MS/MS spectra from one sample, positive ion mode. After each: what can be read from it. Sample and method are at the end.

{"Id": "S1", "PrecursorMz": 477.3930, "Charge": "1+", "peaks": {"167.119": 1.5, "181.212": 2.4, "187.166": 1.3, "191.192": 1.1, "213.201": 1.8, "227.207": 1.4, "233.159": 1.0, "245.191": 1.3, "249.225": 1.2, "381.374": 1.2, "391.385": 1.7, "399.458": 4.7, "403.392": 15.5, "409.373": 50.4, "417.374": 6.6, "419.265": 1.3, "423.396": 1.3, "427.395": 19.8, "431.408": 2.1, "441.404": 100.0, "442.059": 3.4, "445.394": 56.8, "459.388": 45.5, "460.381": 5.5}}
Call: Tentative composition C30H53O4+. Much of the strong signal is not assigned to this ion. Observed at 11.9 min.

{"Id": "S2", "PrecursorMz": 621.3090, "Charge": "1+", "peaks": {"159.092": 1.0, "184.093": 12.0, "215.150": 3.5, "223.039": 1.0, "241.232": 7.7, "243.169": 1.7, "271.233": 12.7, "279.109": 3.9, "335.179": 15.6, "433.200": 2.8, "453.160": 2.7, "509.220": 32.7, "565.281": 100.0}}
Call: Ion C33H51O7P2+, likely [M+H]+ of C33H50O7P2; structure open. A better scan would help confirm this. Confidence 0.89. Observed at 12.4 min.
Chance of each structure for C33H50O7P2 [M+H]+: CC(C)(C)c1ccc(OP2OCC3(CO2)COP(=O)(Oc2ccc(C(C)(C)C)cc2C(C)(C)C)OC3)c(C(C)(C)C)c1: 0.29; CC(C)(C)c1ccc(OP2(=O)OCC3(CO2)COP(=O)(c2ccc(C(C)(C)C)cc2C(C)(C)C)OC3)c(C(C)(C)C)c1 (in silico): 0.03; other: 0.68

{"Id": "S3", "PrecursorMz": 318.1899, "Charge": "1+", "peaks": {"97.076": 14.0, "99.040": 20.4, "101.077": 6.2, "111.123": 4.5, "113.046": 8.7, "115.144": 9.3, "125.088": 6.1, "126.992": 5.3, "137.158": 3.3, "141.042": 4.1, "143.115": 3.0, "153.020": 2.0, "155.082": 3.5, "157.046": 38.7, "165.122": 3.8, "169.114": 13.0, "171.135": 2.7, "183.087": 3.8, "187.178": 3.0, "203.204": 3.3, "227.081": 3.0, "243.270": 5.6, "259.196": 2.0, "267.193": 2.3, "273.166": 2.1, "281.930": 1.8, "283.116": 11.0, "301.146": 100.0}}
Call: The ion is C15H28NO6+. A better scan would help confirm this. Much of the strong signal is not assigned to this ion. Observed at 11.7 min.

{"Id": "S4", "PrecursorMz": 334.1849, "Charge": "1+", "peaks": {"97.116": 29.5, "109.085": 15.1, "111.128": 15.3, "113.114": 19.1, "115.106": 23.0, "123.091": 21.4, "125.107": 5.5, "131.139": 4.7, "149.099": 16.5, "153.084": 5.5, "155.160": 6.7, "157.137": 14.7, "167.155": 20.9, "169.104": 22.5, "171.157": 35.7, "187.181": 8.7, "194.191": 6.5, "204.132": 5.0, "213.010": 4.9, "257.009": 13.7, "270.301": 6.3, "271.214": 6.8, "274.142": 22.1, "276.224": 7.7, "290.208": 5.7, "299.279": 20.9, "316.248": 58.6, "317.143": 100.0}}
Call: Small ions: 125.107 C7H13N2+, 123.091 C7H11N2+. Observed at 10.6 min.

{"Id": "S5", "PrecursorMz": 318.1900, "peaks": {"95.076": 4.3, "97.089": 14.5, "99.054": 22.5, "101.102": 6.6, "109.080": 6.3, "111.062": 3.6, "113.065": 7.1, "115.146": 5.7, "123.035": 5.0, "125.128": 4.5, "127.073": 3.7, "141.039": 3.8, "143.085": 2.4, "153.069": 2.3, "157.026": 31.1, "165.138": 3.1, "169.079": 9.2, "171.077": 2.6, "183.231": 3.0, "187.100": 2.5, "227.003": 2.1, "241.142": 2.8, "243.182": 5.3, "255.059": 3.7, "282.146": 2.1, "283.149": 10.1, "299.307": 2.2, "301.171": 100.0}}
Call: The ion is C15H28NO6+. A better scan would help confirm this. Much of the strong signal is not assigned to this ion. Observed at 11.3 min.

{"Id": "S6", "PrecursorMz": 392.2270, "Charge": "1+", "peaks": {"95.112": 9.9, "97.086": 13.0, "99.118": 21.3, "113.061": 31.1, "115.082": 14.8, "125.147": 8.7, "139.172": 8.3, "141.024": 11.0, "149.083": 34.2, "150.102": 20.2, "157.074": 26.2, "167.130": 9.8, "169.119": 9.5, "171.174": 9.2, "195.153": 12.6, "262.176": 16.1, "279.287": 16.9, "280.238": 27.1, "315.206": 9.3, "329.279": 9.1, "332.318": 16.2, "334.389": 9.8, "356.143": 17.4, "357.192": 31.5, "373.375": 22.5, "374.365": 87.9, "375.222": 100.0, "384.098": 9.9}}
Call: Tentative composition C18H34NO8+. A better scan would help confirm this. Observed at 10.5 min.

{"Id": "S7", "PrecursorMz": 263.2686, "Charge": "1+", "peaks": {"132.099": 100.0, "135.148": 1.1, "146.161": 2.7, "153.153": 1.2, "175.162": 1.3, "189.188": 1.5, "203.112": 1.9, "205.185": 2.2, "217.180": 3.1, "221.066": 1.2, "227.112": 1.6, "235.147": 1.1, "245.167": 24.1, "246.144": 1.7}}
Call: Tentative composition C14H35N2O2+. A better scan would help confirm this. Much of the strong signal is not assigned to this ion. Observed at 11.5 min.

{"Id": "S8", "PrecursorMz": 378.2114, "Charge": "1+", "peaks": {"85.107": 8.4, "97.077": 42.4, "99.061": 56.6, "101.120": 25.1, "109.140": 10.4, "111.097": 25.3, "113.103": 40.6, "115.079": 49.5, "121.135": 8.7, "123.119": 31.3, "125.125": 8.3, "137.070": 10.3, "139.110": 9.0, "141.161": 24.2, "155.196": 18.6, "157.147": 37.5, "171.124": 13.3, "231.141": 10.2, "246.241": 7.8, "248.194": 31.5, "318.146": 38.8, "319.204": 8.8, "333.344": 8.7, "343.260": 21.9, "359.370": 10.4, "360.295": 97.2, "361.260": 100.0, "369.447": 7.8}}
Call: Small ions: 171.124 C7H15N4O+. Observed at 10.9 min.

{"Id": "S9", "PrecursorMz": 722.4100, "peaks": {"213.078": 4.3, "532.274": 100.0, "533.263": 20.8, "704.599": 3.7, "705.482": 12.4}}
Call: Tentative composition C42H57N3NaO6+. A better scan would help confirm this. Observed at 10.8 min.

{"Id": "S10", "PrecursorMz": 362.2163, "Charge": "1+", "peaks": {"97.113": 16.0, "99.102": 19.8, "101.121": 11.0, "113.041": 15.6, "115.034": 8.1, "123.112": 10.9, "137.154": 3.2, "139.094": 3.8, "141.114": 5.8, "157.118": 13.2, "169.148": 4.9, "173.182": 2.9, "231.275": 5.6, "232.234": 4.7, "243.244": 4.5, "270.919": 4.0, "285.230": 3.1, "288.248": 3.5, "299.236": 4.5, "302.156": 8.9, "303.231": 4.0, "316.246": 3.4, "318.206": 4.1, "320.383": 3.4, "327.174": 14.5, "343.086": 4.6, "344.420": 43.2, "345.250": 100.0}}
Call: The ion is C17H32NO7+. A better scan would help confirm this. Observed at 11.8 min.

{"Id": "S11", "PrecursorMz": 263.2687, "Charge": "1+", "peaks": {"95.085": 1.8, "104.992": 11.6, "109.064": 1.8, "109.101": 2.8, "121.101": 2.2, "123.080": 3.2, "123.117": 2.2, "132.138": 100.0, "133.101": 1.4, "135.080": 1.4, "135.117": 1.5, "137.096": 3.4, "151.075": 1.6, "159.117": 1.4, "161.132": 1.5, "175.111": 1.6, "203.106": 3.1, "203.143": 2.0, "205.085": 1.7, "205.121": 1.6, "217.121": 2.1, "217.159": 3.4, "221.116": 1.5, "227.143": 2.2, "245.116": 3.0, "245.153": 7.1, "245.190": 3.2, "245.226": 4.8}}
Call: Tentative composition C14H35N2O2+. Confidence 0.74. Observed at 11.1 min.

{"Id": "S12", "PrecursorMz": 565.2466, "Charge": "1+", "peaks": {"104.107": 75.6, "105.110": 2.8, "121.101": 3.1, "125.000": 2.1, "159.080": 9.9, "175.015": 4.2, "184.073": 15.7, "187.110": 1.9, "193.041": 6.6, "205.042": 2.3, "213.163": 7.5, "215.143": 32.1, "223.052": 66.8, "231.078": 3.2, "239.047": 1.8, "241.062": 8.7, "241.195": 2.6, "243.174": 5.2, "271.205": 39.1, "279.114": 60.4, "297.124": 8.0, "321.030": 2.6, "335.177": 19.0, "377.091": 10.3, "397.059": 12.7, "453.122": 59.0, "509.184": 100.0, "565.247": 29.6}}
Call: Mass differences fit C4H8 to 509.184. Tentative composition C29H43O7P2+. Confidence 0.58. Observed at 12.3 min.

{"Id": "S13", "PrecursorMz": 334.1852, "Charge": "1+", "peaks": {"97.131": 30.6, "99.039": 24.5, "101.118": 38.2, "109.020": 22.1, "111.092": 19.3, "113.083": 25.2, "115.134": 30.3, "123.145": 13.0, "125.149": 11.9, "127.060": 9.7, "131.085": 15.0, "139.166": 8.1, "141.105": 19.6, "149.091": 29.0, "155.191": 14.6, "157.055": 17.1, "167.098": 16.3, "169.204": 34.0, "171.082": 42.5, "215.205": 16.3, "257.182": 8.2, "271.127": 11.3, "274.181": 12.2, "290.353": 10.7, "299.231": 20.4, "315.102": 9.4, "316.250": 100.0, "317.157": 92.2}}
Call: The ion is C15H28NO7+. A better scan would help confirm this. Observed at 12.2 min.

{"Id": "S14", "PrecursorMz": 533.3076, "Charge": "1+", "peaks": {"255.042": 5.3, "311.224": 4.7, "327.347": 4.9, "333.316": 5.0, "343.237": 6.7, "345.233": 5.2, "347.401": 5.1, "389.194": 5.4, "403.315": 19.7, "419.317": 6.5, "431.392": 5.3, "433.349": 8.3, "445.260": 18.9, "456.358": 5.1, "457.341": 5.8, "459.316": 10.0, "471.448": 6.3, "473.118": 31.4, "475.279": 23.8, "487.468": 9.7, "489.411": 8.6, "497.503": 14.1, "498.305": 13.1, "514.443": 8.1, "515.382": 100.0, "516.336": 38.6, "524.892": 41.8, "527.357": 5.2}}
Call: Tentative composition C30H45O8+. A better scan would help confirm this. Observed at 11.4 min.

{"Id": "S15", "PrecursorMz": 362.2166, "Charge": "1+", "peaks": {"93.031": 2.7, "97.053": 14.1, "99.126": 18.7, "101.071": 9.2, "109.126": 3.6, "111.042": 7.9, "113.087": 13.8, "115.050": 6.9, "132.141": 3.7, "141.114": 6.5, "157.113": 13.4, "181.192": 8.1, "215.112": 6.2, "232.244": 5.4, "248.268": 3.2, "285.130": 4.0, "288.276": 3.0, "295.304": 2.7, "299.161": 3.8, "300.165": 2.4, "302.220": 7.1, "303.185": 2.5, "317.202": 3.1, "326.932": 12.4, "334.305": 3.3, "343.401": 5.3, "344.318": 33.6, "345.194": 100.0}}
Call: Tentative composition C17H32NO7+. A better scan would help confirm this. Observed at 10.9 min.

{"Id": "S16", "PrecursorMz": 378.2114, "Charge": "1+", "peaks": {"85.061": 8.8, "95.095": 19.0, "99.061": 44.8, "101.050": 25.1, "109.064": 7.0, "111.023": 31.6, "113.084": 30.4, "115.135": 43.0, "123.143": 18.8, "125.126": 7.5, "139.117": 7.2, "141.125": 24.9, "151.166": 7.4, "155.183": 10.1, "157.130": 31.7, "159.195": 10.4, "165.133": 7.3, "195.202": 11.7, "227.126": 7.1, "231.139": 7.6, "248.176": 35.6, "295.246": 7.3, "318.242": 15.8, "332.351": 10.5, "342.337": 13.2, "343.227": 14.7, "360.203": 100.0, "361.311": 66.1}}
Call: Small ions: 109.064 C7H9O+. Observed at 12.1 min.

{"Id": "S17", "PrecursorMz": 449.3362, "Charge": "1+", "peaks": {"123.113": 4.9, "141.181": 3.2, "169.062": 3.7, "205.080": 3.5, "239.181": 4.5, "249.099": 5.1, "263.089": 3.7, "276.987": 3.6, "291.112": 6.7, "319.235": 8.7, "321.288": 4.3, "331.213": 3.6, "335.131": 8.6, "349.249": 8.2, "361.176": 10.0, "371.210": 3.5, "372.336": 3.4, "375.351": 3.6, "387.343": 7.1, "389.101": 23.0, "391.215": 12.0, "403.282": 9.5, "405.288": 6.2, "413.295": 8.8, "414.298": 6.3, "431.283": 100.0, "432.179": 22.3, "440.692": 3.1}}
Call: Tentative composition C26H45N2O4+. A better scan would help confirm this. Much of the strong signal is not assigned to this ion. Observed at 12.0 min.

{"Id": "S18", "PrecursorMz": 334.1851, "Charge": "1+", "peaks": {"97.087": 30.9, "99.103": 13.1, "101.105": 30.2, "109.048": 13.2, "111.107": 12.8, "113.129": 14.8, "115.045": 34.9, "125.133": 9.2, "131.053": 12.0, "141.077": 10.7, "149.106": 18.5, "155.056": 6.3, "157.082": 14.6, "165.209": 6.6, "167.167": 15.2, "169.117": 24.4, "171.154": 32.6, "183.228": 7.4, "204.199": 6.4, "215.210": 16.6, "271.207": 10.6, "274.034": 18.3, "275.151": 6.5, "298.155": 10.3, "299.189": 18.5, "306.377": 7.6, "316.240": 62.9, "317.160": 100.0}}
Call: Mass differences fit NH3 to 317.160. Small ions: 141.077 C5H9N4O+, 125.133 C9H17+. Observed at 11.8 min.

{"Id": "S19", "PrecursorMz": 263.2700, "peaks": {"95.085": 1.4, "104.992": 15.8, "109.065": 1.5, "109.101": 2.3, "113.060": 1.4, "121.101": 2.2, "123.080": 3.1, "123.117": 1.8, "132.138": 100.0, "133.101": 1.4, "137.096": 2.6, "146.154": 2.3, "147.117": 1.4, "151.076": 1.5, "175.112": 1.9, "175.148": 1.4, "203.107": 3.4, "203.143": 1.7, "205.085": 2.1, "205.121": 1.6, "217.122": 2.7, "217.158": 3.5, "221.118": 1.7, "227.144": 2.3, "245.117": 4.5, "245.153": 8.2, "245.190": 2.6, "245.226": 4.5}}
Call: Tentative composition C14H35N2O2+. Confidence 0.74. Observed at 10.6 min.

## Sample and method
Source: Homo sapiens
Mass spectrometer: LTQ Velos ETD
Run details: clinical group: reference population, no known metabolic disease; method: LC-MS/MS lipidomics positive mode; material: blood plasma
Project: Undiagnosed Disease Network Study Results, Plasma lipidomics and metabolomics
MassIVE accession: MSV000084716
